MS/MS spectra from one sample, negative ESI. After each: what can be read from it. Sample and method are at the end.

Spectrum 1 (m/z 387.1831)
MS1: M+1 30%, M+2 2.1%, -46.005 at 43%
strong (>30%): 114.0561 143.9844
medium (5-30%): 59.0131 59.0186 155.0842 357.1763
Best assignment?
Fragments with one fitting formula: 114.0561 C5H8NO2-, 59.0131 C2H3O2-. Formula candidates: C21H28N2O3P-, score 0.17. It comes off at 312 s. CE 30.

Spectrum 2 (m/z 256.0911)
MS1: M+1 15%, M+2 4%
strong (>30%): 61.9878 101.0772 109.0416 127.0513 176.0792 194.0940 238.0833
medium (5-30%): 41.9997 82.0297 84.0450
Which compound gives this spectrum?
Fragments with one fitting formula: 84.0450 C4H6NO-, 82.0297 C4H4NO-. It comes off at 315 s. CE 30.

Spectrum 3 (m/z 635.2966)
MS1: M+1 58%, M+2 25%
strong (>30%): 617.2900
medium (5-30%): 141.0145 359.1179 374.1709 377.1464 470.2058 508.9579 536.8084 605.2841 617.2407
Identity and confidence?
Formula candidates: C33H43ClF3N4O3-, score 0.11. It comes off at 316 s. CE 30.

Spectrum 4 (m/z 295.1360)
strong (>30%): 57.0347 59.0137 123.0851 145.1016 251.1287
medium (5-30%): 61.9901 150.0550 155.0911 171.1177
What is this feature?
Fragments with one fitting formula: 171.1177 C13H15-, 145.1016 C11H13-, 59.0137 C2H3O2-, 57.0347 C3H5O-. It comes off at 317 s. CE 30.

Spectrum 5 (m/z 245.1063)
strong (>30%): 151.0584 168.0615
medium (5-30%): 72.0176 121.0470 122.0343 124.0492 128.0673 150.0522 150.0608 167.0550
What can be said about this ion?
No annotation. It comes off at 319 s. CE 30.

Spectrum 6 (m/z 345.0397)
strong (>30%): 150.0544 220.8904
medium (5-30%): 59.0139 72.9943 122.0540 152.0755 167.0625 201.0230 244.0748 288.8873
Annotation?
Fragments with one fitting formula: 59.0139 C2H3O2-. It comes off at 320 s. CE 30.

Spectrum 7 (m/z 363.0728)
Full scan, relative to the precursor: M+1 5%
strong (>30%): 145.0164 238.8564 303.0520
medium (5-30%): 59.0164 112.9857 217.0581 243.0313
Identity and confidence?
Best ion formula, uncertain: C17H15O9-. A better scan would help confirm this. Much of the strong signal is not assigned to this ion. It comes off at 320 s. CE 30.

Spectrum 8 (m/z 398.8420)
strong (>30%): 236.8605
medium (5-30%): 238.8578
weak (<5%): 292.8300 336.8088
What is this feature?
Likely inorganic or metal-containing ion. Estimated probability 0.80. It comes off at 325 s. CE 30.

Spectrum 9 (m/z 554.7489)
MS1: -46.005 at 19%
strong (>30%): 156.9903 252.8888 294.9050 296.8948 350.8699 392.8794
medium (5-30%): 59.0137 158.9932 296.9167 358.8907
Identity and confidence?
Likely inorganic or metal-containing ion. Estimated probability 0.80. It comes off at 327 s. CE 30.

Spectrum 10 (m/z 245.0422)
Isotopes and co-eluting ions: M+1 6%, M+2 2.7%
strong (>30%): 78.9583 [O3P- (loss of C6H14O5)] 152.9951 [C3H6O5P- (loss of C3H8O3)] 171.0096
medium (5-30%): 56.9966 60.9960 138.9420
weak (<5%): 59.0120 96.9703 [H2O4P- (loss of C6H12O4)]
Which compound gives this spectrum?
Tentatively glycero-3-phospho-(1'-glycerol), O=P(O)(OCC(O)CO)OCC(O)CO (C6H15O8P, [M-H]-). Estimated probability 0.64. It comes off at 330 s. CE 30.
Structure candidates for C6H15O8P [M-H]-, most likely first: glycero-3-phospho-(1'-glycerol), O=P(O)(OCC(O)CO)OCC(O)CO: 0.64; bis(1,3-dihydroxypropan-2-yl) hydrogen phosphate, O=P(O)(OC(CO)CO)OC(CO)CO: 0.10; O=P(O)(OCC(O)CO)OC(CO)CO: 0.04; something else: 0.22

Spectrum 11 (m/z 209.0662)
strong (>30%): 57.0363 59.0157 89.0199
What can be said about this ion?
Ion C7H13O7-, likely [M-H]- of C7H14O7; structure open. Much of the strong signal is not assigned to this ion. The spectrum may be mixed. It comes off at 335 s. CE 30.

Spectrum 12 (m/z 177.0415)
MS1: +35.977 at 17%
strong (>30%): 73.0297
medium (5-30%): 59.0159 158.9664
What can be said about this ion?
Best ion formula, uncertain: C7H5N4O2-. It comes off at 341 s. CE 30.

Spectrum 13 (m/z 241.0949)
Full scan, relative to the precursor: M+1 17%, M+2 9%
strong (>30%): 93.0455 [C5H5N2- (loss of C4H8N2O4)] 110.0737 114.9760 142.9796 145.0933
What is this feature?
[M-H]- of C9H14N4O4; a weak lead is Ser-His, NC(CO)C(=O)NC(Cc1cnc[nH]1)C(=O)O or something close to it. A better scan would help confirm this. Estimated probability 0.52. It comes off at 343 s. CE 30.
Structure candidates, most likely first: Ser-His, NC(CO)C(=O)NC(Cc1cnc[nH]1)C(=O)O as [M-H]-: 0.24; 2-acetamido-3-(1H-imidazol-5-yl)propanamide, CC(=O)NC(Cc1cnc[nH]1)C(N)=O as [M+HCOO]-: 0.07; Nt-Histidinylalanine, NC(Cc1cn(CC(N)C(=O)O)cn1)C(=O)O as [M-H]-: 0.05; something else: 0.64

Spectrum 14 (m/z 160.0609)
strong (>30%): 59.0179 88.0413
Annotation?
Best ion formula, uncertain: C6H10NO4-. A better scan would help confirm this. Much of the strong signal is not assigned to this ion. The spectrum may be mixed. It comes off at 344 s. CE 30.

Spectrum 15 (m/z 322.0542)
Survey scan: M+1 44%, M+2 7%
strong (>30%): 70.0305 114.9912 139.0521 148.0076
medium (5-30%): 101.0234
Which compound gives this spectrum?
Fragments with one fitting formula: 101.0234 C4H5O3-, 70.0305 C3H4NO-. It comes off at 347 s. CE 30.

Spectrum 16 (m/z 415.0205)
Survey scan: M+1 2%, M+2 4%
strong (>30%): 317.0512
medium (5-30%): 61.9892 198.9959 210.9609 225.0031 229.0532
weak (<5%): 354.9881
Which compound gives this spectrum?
Formula candidates: C11H16N2O11PS-, score 0.73. The first would be C11H17N2O11PS as [M-H]-. Under C11H16N2O11PS-: fragments: 229.0532 C10H13O4S-, 225.0031 C9H5O7-. It comes off at 350 s. CE 30.

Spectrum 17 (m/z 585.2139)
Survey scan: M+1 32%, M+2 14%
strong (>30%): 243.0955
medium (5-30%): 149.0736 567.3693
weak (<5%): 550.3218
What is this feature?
Best ion formula, uncertain: C22H37N2O16-. Estimated probability 0.51. It comes off at 351 s. CE 30.

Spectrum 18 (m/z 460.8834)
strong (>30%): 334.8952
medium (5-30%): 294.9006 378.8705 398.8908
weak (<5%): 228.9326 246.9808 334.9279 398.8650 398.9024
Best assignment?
Likely inorganic or metal-containing ion. Estimated probability 0.80. It comes off at 354 s. CE 30.

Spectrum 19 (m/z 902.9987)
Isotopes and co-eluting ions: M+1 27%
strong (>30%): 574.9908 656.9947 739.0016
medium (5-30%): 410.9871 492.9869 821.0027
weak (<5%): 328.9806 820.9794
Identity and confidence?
Reads as salt cluster ion (C20H31O22F3Na8K-). Estimated probability 0.91. It comes off at 359 s. CE 30.

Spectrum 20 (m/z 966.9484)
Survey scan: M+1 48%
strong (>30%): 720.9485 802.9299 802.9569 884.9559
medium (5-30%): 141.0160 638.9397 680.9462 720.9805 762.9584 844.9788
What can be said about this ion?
Reads as salt cluster ion (C20H34O25PNa8K2-). Estimated probability 0.83. It comes off at 360 s. CE 30.

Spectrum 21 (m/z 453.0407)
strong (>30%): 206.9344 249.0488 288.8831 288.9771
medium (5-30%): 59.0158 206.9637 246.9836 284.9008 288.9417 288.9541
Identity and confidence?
Likely inorganic or metal-containing ion. A better scan would help confirm this. Estimated probability 0.62. The spectrum may be mixed. It comes off at 365 s. CE 30.

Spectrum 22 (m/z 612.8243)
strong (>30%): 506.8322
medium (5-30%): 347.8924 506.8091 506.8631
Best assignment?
Best ion formula, uncertain: C12H8BrO20P2-. It comes off at 367 s. CE 30.

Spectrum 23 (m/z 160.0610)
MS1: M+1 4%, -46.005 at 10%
strong (>30%): 59.0141 [C2H3O2- (loss of C4H7NO2)] 88.0441
Which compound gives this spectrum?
The ion is C6H10NO4-. Estimated probability 0.97. It comes off at 368 s. CE 30.

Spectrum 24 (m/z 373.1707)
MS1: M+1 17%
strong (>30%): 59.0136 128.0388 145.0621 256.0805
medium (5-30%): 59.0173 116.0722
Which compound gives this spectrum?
Fragments with one fitting formula: 116.0722 C5H10NO2-, 59.0136 C2H3O2-. It comes off at 372 s. CE 30.

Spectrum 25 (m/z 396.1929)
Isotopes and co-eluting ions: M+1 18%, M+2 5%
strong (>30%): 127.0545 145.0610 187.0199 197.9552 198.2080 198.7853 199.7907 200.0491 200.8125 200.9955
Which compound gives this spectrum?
Fragments with one fitting formula: 145.0610 C5H9N2O3-, 127.0545 C10H7-. It comes off at 374 s. CE 30.

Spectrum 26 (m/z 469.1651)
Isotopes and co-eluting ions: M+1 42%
strong (>30%): 145.0611 [C5H9N2O3-]
medium (5-30%): 61.9895 127.0502 [C5H7N2O2-] 167.0497 [C12H7O-]
What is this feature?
Best ion formula, uncertain: C17H29N2O13-. Estimated probability 0.65. It comes off at 375 s. CE 30.

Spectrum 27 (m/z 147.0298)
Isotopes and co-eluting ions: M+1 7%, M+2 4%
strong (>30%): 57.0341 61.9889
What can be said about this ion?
The ion is C5H7O5-. A better scan would help confirm this. Much of the strong signal is not assigned to this ion. It comes off at 377 s. CE 30.

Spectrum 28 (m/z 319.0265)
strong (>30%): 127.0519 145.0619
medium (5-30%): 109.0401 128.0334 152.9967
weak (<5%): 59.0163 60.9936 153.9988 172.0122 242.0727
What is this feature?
Fragments with one fitting formula: 109.0401 C5H5N2O-. Formula candidates: C10H12ClN4O4S-, score 0.16. It comes off at 378 s. CE 30.

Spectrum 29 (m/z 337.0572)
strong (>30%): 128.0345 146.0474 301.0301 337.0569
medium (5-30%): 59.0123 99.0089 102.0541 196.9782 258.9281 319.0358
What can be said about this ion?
Fragments with one fitting formula: 128.0345 C5H6NO3-, 99.0089 C4H3O3-. It comes off at 381 s. CE 30.

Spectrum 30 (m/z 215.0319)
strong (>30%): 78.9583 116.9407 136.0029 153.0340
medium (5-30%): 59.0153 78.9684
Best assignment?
Ion C5H12O7P-, likely [M-H]- of C5H13O7P; structure open. Much of the strong signal is not assigned to this ion. The spectrum may be mixed. It comes off at 382 s. CE 30.

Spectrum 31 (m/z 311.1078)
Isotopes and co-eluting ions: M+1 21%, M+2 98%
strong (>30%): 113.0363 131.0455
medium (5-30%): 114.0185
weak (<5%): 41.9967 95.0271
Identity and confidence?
Losses from the precursor: C6H12O6 to 131.0455. Fragments with one fitting formula: 114.0185 C4H4NO3-. It comes off at 384 s. CE 30.

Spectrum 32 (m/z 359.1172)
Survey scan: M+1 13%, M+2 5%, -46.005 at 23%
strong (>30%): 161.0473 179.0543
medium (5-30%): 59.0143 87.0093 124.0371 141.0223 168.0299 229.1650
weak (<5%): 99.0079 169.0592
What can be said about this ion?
The ion at 179.0543 would be the monomer if this is a proton-bound dimer. Losses from the precursor: C6H12O6 to 179.0543. Fragments with one fitting formula: 87.0093 C3H3O3-, 59.0143 C2H3O2-. It comes off at 384 s. CE 30.

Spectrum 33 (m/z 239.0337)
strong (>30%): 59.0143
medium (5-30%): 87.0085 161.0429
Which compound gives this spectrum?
Fragments with one fitting formula: 87.0085 C3H3O3-, 59.0143 C2H3O2-. Formula candidates: C6H11N2O6S-, score 0.23. It comes off at 384 s. CE 30.

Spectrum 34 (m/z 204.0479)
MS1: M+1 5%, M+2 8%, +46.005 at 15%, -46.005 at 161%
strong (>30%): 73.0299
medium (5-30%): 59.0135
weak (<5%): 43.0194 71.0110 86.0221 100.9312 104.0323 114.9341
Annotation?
Fragments with one fitting formula: 73.0299 C3H5O2-, 59.0135 C2H3O2-. It comes off at 385 s. CE 30.

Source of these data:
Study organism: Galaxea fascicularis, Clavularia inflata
MS platform: ABI Sciex 6600 TripleTOF
Study design: Two symbiotic corals, the stony coral Galaxea fascicularis and the soft coral Clavularia inflata, were exposed to acute heat stress (33 °C for 72 h) or kept at 27 °C. Whole holobiont metabolomes were compared to identify lineage-specific thermal responses.
Material: whole coral holobiont
Time: 72 h
Treatment: heat stress (33 °C)
Method: HILIC, negative mode
Data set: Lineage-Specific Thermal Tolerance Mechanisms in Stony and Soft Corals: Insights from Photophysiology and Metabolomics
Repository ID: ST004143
